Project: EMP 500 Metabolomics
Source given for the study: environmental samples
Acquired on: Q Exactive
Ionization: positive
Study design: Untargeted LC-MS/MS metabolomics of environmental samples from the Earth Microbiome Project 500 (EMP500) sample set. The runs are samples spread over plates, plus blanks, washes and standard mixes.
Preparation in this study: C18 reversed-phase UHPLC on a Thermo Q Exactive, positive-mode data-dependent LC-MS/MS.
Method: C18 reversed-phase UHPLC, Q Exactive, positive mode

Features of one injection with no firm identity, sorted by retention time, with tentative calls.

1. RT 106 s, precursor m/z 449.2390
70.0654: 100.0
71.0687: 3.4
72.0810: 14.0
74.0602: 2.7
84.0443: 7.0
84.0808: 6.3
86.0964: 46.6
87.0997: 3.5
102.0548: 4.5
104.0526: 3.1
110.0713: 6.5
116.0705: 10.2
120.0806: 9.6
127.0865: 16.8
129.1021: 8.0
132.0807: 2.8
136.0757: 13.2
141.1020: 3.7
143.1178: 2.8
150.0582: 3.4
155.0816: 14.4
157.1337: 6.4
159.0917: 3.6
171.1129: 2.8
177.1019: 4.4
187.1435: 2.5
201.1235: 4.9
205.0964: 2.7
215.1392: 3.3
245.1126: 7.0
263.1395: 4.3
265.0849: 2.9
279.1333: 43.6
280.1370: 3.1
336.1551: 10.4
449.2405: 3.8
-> Ion formula probably C22H33N4O6+. Estimated probability 0.56.
Peak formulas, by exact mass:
70.0654 = C4H8N+
72.0810 = C4H10N+
84.0443 = C4H6NO+
84.0808 = C5H10N+
86.0964 = C5H12N+
102.0548 = C4H8NO2+
110.0713 = C5H8N3+
116.0705 = C5H10NO2+
120.0806 = C8H10N+
127.0865 = C6H11N2O+
129.1021 = C6H13N2O+
136.0757 = C8H10NO+
155.0816 = C7H11N2O2+
157.1337 = C8H17N2O+
177.1019 = C10H13N2O+
201.1235 = C9H17N2O3+
245.1126 = C10H17N2O5+
263.1395 = C14H19N2O3+
279.1333 = C14H19N2O4+
336.1551 = C16H22N3O5+
449.2405 = precursor

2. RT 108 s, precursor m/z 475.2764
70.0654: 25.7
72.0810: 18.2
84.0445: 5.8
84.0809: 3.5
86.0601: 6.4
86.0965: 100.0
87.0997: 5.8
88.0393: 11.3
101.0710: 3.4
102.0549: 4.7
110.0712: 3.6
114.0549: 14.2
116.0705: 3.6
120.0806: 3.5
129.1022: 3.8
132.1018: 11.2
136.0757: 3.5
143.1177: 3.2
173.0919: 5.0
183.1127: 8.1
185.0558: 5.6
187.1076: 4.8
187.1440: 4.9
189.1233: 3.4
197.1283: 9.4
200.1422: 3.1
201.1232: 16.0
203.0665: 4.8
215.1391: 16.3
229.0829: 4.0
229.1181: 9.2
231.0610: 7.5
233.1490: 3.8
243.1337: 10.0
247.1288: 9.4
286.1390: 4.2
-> Ion C21H39N4O8+, likely [M+H]+ of C21H38N4O8; structure open. Estimated probability 0.83.
Peak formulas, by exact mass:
70.0654 = C4H8N+
72.0810 = C4H10N+
84.0445 = C4H6NO+
86.0601 = C4H8NO+
86.0965 = C5H12N+
88.0393 = C3H6NO2+
102.0549 = C4H8NO2+
114.0549 = C5H8NO2+
132.1018 = C6H14NO2+
173.0919 = C7H13N2O3+
183.1127 = C9H15N2O2+
185.0558 = C7H9N2O4+
187.1076 = C8H15N2O3+
187.1440 = C9H19N2O2+
197.1283 = C10H17N2O2+
201.1232 = C9H17N2O3+
203.0665 = C7H11N2O5+
215.1391 = C10H19N2O3+
229.1181 = C10H17N2O4+
231.0610 = C8H11N2O6+
243.1337 = C11H19N2O4+
247.1288 = C10H19N2O5+
286.1390 = C12H20N3O5+

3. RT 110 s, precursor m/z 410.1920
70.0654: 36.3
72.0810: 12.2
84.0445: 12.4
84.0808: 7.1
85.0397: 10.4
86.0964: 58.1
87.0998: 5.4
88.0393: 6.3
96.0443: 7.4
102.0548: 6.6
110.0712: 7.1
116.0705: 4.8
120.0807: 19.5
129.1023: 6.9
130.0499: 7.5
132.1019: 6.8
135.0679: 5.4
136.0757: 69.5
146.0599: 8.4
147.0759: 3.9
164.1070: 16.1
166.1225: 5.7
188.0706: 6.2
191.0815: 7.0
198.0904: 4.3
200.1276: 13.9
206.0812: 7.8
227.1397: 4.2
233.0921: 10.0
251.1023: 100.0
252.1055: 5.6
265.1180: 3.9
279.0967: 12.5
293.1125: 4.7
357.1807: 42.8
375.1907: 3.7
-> [M+H]+ of C19H27N3O7; a weak lead is Asp-Tyr-Ile, CCC(C)C(NC(=O)C(Cc1ccc(O)cc1)NC(=O)C(N)CC(=O)O)C(=O)O or something close to it. Estimated probability 0.50.
Peak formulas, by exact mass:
70.0654 = C4H8N+
72.0810 = C4H10N+
84.0445 = C4H6NO+
84.0808 = C5H10N+
85.0397 = C3H5N2O+
86.0964 = C5H12N+
88.0393 = C3H6NO2+
96.0443 = C5H6NO+
102.0548 = C4H8NO2+
110.0712 = C5H8N3+
116.0705 = C5H10NO2+
120.0807 = C8H10N+
129.1023 = C6H13N2O+
130.0499 = C5H8NO3+
132.1019 = C6H14NO2+
136.0757 = C8H10NO+
146.0599 = C9H8NO+
164.1070 = C10H14NO+
166.1225 = C10H16NO+
188.0706 = C11H10NO2+
191.0815 = C10H11N2O2+
198.0904 = C13H12NO+
200.1276 = C10H18NO3+
206.0812 = C11H12NO3+
227.1397 = C11H19N2O3+
233.0921 = C12H13N2O3+
251.1023 = C12H15N2O4+
279.0967 = C13H15N2O5+
293.1125 = C14H17N2O5+

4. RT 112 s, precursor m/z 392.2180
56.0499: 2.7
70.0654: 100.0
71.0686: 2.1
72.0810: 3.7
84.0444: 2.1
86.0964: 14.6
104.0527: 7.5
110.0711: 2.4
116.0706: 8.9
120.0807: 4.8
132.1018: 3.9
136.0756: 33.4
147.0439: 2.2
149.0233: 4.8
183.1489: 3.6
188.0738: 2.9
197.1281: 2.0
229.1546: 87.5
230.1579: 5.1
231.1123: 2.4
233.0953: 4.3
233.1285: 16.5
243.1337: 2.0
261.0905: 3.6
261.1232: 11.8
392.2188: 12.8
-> [M+H]+ of C20H29N3O5; a weak lead is Tyr-Pro-Ile, CCC(C)C(NC(=O)C1CCCN1C(=O)C(N)Cc1ccc(O)cc1)C(=O)O or something close to it. Estimated probability 0.53.
Candidates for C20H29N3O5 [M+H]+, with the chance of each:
0.18 Tyr-Pro-Ile, CCC(C)C(NC(=O)C1CCCN1C(=O)C(N)Cc1ccc(O)cc1)C(=O)O
0.18 Tyr-Pro-Leu, CC(C)CC(NC(=O)C1CCCN1C(=O)C(N)Cc1ccc(O)cc1)C(=O)O
0.64 other
Peak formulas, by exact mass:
70.0654 = C4H8N+
86.0964 = C5H12N+
116.0706 = C5H10NO2+
120.0807 = C8H10N+
136.0756 = C8H10NO+
149.0233 = C8H5O3+
229.1546 = C11H21N2O3+
233.0953 = C17H13O+
233.1285 = C13H17N2O2+
261.1232 = C14H17N2O3+
392.2188 = precursor

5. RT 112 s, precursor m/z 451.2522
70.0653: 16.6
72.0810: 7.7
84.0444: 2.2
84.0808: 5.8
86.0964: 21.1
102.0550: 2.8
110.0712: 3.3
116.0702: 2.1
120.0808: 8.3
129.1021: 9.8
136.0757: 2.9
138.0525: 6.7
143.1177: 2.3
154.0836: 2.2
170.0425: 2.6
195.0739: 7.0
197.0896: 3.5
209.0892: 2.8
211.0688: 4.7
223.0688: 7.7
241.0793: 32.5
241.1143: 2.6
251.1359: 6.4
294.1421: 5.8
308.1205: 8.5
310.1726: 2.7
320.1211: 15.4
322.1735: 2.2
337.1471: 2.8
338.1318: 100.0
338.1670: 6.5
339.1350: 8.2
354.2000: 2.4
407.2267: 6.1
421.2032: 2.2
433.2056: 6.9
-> Likely Dethiobiotin, CC1NC(=O)NC1CCCCCC(=O)O (C10H18N2O3, [2M+Na]+). Another ion of the same compound would help confirm this. Estimated probability 0.72.
Peak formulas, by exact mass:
70.0653 = C4H8N+
72.0810 = C4H10N+
84.0808 = C5H10N+
86.0964 = C5H12N+
120.0808 = C8H10N+
129.1021 = C6H13N2O+
138.0525 = C5H9NNaO2+
195.0739 = C7H12N2NaO3+
211.0688 = C7H12N2NaO4+
223.0688 = C8H12N2NaO4+
241.0793 = C8H14N2NaO5+
294.1421 = C12H21N3NaO4+
308.1205 = C12H19N3NaO5+
320.1211 = C13H19N3NaO5+
338.1318 = C13H21N3NaO6+
407.2267 = C18H32N4NaO5+ loss of C2H4O

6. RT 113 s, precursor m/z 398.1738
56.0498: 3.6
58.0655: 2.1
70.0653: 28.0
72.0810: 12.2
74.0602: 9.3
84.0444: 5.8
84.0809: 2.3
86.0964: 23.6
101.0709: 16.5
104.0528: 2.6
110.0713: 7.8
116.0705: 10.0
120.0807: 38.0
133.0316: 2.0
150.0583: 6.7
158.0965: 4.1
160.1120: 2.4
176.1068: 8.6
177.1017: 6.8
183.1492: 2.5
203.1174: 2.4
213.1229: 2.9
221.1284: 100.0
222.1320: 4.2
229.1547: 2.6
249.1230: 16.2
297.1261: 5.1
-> [M+H]+ of C18H27N3O5S; a weak lead is Thr-Phe-Met, CSCCC(NC(=O)C(Cc1ccccc1)NC(=O)C(N)C(C)O)C(=O)O or something close to it. Estimated probability 0.63.
Candidates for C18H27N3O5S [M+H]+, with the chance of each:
0.63 Thr-Phe-Met, CSCCC(NC(=O)C(Cc1ccccc1)NC(=O)C(N)C(C)O)C(=O)O
0.37 other
Peak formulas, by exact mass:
70.0653 = C4H8N+
72.0810 = C4H10N+
74.0602 = C3H8NO+
84.0444 = C4H6NO+
86.0964 = C5H12N+
101.0709 = C4H9N2O+
110.0713 = C5H8N3+
116.0705 = C5H10NO2+
120.0807 = C8H10N+
150.0583 = C5H12NO2S+
158.0965 = C11H12N+
176.1068 = C11H14NO+
177.1017 = C10H13N2O+
221.1284 = C12H17N2O2+
249.1230 = C13H17N2O3+
297.1261 = C14H21N2O3S+

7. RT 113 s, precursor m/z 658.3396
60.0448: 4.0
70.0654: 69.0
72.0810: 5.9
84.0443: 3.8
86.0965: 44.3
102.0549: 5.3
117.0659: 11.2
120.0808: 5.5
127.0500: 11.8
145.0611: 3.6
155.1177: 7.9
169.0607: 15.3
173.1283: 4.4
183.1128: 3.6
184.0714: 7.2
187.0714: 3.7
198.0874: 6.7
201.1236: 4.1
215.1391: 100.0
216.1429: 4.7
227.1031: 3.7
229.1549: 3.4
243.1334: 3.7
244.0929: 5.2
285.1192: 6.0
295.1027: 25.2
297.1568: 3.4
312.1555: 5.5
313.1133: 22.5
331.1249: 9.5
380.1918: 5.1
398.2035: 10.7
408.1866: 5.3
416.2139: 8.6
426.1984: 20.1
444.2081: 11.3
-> Ion C28H48N7O11+, likely [M+H]+ of C28H47N7O11; structure open. Estimated probability 0.90.
Peak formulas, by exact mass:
60.0448 = C2H6NO+
70.0654 = C4H8N+
72.0810 = C4H10N+
86.0965 = C5H12N+
102.0549 = C4H8NO2+
117.0659 = C4H9N2O2+
120.0808 = C8H10N+
127.0500 = C5H7N2O2+
155.1177 = C8H15N2O+
169.0607 = C7H9N2O3+
173.1283 = C8H17N2O2+
184.0714 = C7H10N3O3+
198.0874 = C8H12N3O3+
201.1236 = C9H17N2O3+
215.1391 = C10H19N2O3+
244.0929 = C9H14N3O5+
285.1192 = C11H17N4O5+
331.1249 = C12H19N4O7+
444.2081 = C18H30N5O8+

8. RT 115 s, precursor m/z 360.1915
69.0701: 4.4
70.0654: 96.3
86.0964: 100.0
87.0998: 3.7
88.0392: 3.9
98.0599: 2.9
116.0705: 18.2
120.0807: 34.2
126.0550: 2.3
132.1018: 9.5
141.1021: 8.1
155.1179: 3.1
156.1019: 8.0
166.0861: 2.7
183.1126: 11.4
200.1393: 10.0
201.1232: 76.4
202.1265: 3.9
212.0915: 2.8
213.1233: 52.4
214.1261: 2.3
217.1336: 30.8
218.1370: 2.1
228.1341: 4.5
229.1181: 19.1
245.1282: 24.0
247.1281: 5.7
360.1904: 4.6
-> Likely Phe-Pro-Pro, NC(Cc1ccccc1)C(=O)N1CCCC1C(=O)N1CCCC1C(=O)O or a close isomer (C19H25N3O4, [M+H]+). Estimated probability 0.72.
Candidates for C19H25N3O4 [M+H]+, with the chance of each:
0.72 Phe-Pro-Pro, NC(Cc1ccccc1)C(=O)N1CCCC1C(=O)N1CCCC1C(=O)O
0.28 other
Peak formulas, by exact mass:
69.0701 = C5H9+
70.0654 = C4H8N+
86.0964 = C5H12N+
116.0705 = C5H10NO2+
120.0807 = C8H10N+
132.1018 = C6H14NO2+
141.1021 = C7H13N2O+
156.1019 = C8H14NO2+
183.1126 = C9H15N2O2+
200.1393 = C9H18N3O2+
201.1232 = C9H17N2O3+
213.1233 = C10H17N2O3+
217.1336 = C13H17N2O+
228.1341 = C10H18N3O3+
229.1181 = C10H17N2O4+
245.1282 = C14H17N2O2+
360.1904 = precursor

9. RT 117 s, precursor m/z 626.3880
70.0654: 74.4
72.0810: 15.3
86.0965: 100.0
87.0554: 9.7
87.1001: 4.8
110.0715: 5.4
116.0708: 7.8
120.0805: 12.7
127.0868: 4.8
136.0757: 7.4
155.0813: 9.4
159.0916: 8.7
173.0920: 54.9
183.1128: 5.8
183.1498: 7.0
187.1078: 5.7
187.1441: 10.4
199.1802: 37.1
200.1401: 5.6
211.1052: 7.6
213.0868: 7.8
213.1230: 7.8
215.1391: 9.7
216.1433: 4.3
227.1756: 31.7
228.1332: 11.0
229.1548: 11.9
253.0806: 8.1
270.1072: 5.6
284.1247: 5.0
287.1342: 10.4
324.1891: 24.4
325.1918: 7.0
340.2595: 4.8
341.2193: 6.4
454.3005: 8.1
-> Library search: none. No formula scored well. Fragments with one fitting formula: 173.0920 C7H13N2O3+, 159.0916 C10H11N2+, 155.0813 C7H11N2O2+, 136.0757 C8H10NO+, 120.0805 C8H10N+, 116.0708 C5H10NO2+, 110.0715 C5H8N3+, 87.0554 C3H7N2O+, 86.0965 C5H12N+, 72.0810 C4H10N+, 70.0654 C4H8N+. Commonly read as 86.0965 (leucine or isoleucine immonium), 70.0654 (proline immonium), though other structures fit.

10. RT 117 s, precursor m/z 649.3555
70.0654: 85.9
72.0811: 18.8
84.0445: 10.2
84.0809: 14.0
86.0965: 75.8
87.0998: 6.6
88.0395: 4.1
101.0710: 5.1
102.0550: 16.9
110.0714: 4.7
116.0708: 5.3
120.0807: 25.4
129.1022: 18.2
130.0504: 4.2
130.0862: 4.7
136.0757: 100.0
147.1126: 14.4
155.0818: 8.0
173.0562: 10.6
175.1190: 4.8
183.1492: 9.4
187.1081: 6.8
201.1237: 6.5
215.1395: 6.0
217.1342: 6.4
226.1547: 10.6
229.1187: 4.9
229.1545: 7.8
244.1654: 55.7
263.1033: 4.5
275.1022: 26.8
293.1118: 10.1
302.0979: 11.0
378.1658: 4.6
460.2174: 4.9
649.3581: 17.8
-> Ion C31H49N6O9+, likely [M+H]+ of C31H48N6O9; structure open. Estimated probability 0.77.
Candidates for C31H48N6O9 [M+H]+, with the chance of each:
0.08 CCC(C)C(NC(=O)C(CCC(=O)O)NC(=O)C(N)CCCCN)C(=O)N1CCCC1C(=O)NC(Cc1ccc(O)cc1)C(=O)O
0.05 CC(C)CC(N)C(=O)NC(CCC(=O)O)C(=O)NC(Cc1ccc(O)cc1)C(=O)N1CCCC1C(=O)NC(CCCCN)C(=O)O (in silico)
0.05 CCC(C)C(NC(=O)C(Cc1ccc(O)cc1)NC(=O)C1CCCN1C(=O)C(N)CCC(=O)O)C(=O)NC(CCCCN)C(=O)O
0.04 CC(C)CC(NC(=O)C1CCCN1C(=O)C(Cc1ccc(O)cc1)NC(=O)C(N)CCCCN)C(=O)NC(CCC(=O)O)C(=O)O
0.78 other
Peak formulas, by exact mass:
70.0654 = C4H8N+
72.0811 = C4H10N+
84.0445 = C4H6NO+
84.0809 = C5H10N+
86.0965 = C5H12N+
88.0395 = C3H6NO2+
101.0710 = C4H9N2O+
102.0550 = C4H8NO2+
110.0714 = C5H8N3+
116.0708 = C5H10NO2+
120.0807 = C8H10N+
129.1022 = C6H13N2O+
130.0504 = C5H8NO3+
130.0862 = C6H12NO2+
136.0757 = C8H10NO+
147.1126 = C6H15N2O2+
155.0818 = C7H11N2O2+
175.1190 = C6H15N4O2+
183.1492 = C10H19N2O+
187.1081 = C8H15N2O3+
201.1237 = C9H17N2O3+
215.1395 = C10H19N2O3+
217.1342 = C13H17N2O+
226.1547 = C11H20N3O2+
229.1545 = C11H21N2O3+
244.1654 = C11H22N3O3+
275.1022 = C14H15N2O4+
302.0979 = C11H16N3O7+
378.1658 = C18H24N3O6+
460.2174 = C22H30N5O6+
649.3581 = precursor

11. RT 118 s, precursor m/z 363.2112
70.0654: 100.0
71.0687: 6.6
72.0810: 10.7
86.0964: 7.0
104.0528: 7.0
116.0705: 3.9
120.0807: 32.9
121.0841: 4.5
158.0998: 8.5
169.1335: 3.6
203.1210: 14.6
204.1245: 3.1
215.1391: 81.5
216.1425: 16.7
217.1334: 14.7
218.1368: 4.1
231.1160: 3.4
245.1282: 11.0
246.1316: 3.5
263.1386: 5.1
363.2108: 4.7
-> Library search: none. Formula candidates: C16H31N2O7+ (63% of fragment height). Fragments with one fitting formula: 120.0807 C8H10N+, 86.0964 C5H12N+, 72.0810 C4H10N+, 70.0654 C4H8N+. Commonly read as 120.0807 (phenylalanine immonium), 70.0654 (proline immonium), though other structures fit.

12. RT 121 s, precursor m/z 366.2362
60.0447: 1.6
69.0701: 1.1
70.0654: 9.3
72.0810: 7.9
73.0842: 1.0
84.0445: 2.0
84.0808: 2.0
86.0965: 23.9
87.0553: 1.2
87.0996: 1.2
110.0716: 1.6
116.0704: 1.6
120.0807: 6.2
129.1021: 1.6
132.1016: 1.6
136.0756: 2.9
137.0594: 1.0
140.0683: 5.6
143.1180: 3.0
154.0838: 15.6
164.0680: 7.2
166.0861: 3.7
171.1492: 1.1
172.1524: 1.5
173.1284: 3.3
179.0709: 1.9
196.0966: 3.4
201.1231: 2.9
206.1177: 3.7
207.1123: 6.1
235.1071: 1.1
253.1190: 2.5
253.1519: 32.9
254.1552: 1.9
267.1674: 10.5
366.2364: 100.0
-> Ion C17H33N3NaO4+, likely [M+Na]+ of C17H33N3O4; structure open. Estimated probability 0.71.
Peak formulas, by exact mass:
60.0447 = C2H6NO+
70.0654 = C4H8N+
72.0810 = C4H10N+
84.0445 = C4H6NO+
84.0808 = C5H10N+
86.0965 = C5H12N+
110.0716 = C5H8N3+
116.0704 = C5H10NO2+
120.0807 = C8H10N+
129.1021 = C6H13N2O+
132.1016 = C6H14NO2+
136.0756 = C8H10NO+
140.0683 = C5H11NNaO2+
143.1180 = C7H15N2O+
154.0838 = C6H13NNaO2+
164.0680 = C7H11NNaO2+
166.0861 = C9H12NO2+
173.1284 = C8H17N2O2+
179.0709 = C10H11O3+
196.0966 = C10H14NO3+
201.1231 = C9H17N2O3+
253.1519 = C11H22N2NaO3+
267.1674 = C12H24N2NaO3+ loss of C5H9NO
366.2364 = precursor

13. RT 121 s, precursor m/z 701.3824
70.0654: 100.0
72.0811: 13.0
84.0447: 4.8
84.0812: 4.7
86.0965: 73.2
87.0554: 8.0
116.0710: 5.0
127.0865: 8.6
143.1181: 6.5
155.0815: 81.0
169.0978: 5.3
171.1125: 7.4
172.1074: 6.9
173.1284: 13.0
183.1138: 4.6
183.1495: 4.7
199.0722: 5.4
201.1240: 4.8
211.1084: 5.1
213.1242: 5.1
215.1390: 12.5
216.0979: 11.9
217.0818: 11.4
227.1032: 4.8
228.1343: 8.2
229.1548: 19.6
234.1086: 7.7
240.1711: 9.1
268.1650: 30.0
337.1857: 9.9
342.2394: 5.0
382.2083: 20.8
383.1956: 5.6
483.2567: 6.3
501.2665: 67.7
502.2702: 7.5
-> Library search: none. Formula candidates: C39H50FN6O5+ (100% of fragment height). Fragments with one fitting formula: 173.1284 C8H17N2O2+, 172.1074 C7H14N3O2+, 155.0815 C7H11N2O2+, 143.1181 C7H15N2O+, 127.0865 C6H11N2O+, 87.0554 C3H7N2O+, 86.0965 C5H12N+, 72.0811 C4H10N+, 70.0654 C4H8N+. Commonly read as 86.0965 (leucine or isoleucine immonium), 70.0654 (proline immonium), though other structures fit.

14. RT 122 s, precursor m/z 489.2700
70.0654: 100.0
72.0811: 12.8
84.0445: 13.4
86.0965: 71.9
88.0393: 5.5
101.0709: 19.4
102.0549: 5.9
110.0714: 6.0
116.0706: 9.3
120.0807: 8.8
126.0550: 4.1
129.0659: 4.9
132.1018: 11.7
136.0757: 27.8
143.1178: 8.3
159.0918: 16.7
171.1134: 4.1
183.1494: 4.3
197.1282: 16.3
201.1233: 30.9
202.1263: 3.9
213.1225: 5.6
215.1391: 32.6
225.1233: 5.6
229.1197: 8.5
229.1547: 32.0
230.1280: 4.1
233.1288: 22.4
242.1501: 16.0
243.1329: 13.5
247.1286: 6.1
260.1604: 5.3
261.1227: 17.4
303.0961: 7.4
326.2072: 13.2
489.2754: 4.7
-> Ion C25H37N4O6+, likely [M+H]+ of C25H36N4O6; structure open. Estimated probability 0.76.
Peak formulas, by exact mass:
70.0654 = C4H8N+
72.0811 = C4H10N+
84.0445 = C4H6NO+
86.0965 = C5H12N+
88.0393 = C3H6NO2+
101.0709 = C4H9N2O+
102.0549 = C4H8NO2+
110.0714 = C5H8N3+
116.0706 = C5H10NO2+
120.0807 = C8H10N+
126.0550 = C6H8NO2+
129.0659 = C5H9N2O2+
132.1018 = C6H14NO2+
136.0757 = C8H10NO+
143.1178 = C7H15N2O+
159.0918 = C10H11N2+
171.1134 = C8H15N2O2+
183.1494 = C10H19N2O+
197.1282 = C10H17N2O2+
201.1233 = C9H17N2O3+
213.1225 = C10H17N2O3+
215.1391 = C10H19N2O3+
225.1233 = C11H17N2O3+
229.1547 = C11H21N2O3+
230.1280 = C13H16N3O+
233.1288 = C13H17N2O2+
242.1501 = C11H20N3O3+
243.1329 = C11H19N2O4+
247.1286 = C10H19N2O5+
260.1604 = C11H22N3O4+
261.1227 = C14H17N2O3+
303.0961 = C15H15N2O5+
326.2072 = C16H28N3O4+
489.2754 = precursor

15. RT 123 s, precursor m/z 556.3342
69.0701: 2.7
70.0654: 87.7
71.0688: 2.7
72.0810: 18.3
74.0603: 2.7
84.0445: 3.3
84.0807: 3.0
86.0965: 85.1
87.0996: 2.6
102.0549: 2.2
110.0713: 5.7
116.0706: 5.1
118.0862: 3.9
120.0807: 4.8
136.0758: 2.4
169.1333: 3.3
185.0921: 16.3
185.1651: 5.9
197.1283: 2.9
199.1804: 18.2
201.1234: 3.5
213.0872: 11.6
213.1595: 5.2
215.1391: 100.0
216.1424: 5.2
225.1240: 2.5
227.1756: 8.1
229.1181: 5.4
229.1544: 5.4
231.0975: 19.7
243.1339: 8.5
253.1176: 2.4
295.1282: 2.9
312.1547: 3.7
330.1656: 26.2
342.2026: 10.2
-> Ion formula probably C26H46N5O8+. Estimated probability 0.74.
Peak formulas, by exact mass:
70.0654 = C4H8N+
72.0810 = C4H10N+
86.0965 = C5H12N+
110.0713 = C5H8N3+
116.0706 = C5H10NO2+
120.0807 = C8H10N+
185.0921 = C8H13N2O3+
185.1651 = C10H21N2O+
199.1804 = C11H23N2O+
213.0872 = C9H13N2O4+
213.1595 = C11H21N2O2+
215.1391 = C10H19N2O3+
227.1756 = C12H23N2O2+
229.1181 = C10H17N2O4+
229.1544 = C11H21N2O3+
231.0975 = C9H15N2O5+
243.1339 = C11H19N2O4+
330.1656 = C14H24N3O6+
342.2026 = C16H28N3O5+

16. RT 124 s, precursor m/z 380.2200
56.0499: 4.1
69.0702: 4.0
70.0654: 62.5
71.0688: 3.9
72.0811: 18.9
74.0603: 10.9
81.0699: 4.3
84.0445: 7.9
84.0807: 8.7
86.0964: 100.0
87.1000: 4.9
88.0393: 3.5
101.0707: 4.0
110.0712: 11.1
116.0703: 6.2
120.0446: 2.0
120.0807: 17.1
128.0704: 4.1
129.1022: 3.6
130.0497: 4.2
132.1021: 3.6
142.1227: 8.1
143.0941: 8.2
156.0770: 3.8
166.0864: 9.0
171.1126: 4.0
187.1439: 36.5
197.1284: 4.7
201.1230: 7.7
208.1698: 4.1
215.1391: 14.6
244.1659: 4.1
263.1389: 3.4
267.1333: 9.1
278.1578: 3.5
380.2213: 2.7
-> Ion formula probably C16H34N3O5S+. Another ion of the same compound would help confirm this. Estimated probability 0.64.
Peak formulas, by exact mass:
56.0499 = C3H6N+
70.0654 = C4H8N+
72.0811 = C4H10N+
74.0603 = C3H8NO+
81.0699 = C6H9+
84.0445 = C4H6NO+
84.0807 = C5H10N+
86.0964 = C5H12N+
110.0712 = C5H8N3+
116.0703 = C5H10NO2+
120.0807 = C8H10N+
128.0704 = C6H10NO2+
130.0497 = C5H8NO3+
142.1227 = C8H16NO+
166.0864 = C9H12NO2+
171.1126 = C8H15N2O2+
187.1439 = C9H19N2O2+
197.1284 = C10H17N2O2+
201.1230 = C9H17N2O3+
208.1698 = C13H22NO+
215.1391 = C10H19N2O3+
244.1659 = C11H22N3O3+
380.2213 = precursor
